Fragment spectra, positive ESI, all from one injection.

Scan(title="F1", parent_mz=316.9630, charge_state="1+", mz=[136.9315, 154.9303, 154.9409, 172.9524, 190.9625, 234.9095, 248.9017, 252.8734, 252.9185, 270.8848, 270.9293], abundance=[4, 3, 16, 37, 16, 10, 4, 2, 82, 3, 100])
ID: Reads as inorganic or metal-containing ion. Confidence 0.80. Elutes at 89.2 min.

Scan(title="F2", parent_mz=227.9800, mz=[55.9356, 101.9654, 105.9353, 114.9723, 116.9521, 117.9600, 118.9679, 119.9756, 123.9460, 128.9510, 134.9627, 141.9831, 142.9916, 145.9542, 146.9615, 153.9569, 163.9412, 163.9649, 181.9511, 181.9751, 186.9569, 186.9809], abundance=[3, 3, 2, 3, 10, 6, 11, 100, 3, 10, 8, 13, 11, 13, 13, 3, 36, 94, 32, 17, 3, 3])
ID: Reads as inorganic or metal-containing ion. Confidence 0.80. Elutes at 88.4 min.

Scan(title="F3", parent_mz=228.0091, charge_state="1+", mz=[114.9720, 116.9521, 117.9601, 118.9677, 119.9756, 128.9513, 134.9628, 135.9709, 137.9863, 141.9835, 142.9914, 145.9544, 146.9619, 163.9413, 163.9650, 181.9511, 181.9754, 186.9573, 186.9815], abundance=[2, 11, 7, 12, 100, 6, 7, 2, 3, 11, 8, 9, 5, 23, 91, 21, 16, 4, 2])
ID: Reads as inorganic or metal-containing ion. Confidence 0.80. Elutes at 88.4 min.

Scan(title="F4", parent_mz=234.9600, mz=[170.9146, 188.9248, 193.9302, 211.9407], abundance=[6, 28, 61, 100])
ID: Reads as inorganic or metal-containing ion. Confidence 0.80. Elutes at 89.2 min.

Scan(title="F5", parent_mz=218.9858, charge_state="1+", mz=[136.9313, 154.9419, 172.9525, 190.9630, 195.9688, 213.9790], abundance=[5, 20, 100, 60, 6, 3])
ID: Reads as inorganic or metal-containing ion. Confidence 0.80. Elutes at 89.0 min.

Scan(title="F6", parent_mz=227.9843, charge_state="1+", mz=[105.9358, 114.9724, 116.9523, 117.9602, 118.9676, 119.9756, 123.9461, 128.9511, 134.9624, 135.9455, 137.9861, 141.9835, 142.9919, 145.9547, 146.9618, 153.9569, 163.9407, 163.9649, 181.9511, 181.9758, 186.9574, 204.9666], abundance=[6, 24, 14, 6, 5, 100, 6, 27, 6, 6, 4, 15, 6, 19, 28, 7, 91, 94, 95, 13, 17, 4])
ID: Reads as inorganic or metal-containing ion. Confidence 0.80. Elutes at 88.5 min.

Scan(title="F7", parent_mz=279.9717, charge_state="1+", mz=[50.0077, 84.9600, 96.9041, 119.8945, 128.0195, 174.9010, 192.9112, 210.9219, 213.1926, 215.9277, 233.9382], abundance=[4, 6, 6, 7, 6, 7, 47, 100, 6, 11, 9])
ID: Reads as inorganic or metal-containing ion. Confidence 0.80. Elutes at 88.7 min.

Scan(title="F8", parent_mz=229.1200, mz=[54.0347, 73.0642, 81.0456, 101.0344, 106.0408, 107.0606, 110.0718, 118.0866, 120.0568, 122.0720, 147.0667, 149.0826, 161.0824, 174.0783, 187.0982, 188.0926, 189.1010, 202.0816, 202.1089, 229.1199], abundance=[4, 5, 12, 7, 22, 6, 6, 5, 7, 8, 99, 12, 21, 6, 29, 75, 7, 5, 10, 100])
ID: Best ion formula, uncertain: C11H13N6+. Confidence 0.66. Elutes at 87.8 min.
Fragment ions: 229.1199 = precursor | 202.1089 = C10H12N5+ (loss of HCN) | 188.0926 = C9H10N5+ (loss of C2H3N) | 187.0982 = C10H11N4+ (loss of CH2N2) | 174.0783 = C8H8N5+ (loss of C3H5N) | 161.0824 = C8H9N4+ (loss of C3H4N2) | 149.0826 = C7H9N4+ (loss of C4H4N2) | 147.0667 = C7H7N4+ (loss of C4H6N2) | 122.0720 = C6H8N3+ | 120.0568 = C6H6N3+ | 110.0718 = C5H8N3+ | 107.0606 = C6H7N2+ | 106.0408 = C5H4N3+ | 81.0456 = C4H5N2+

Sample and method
Organism: Streptomyces coelicolor
MS platform: Diones UltiMate 3000
Preparation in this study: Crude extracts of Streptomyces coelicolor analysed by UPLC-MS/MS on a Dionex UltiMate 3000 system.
Study: Streptomyces data August 2019
MassIVE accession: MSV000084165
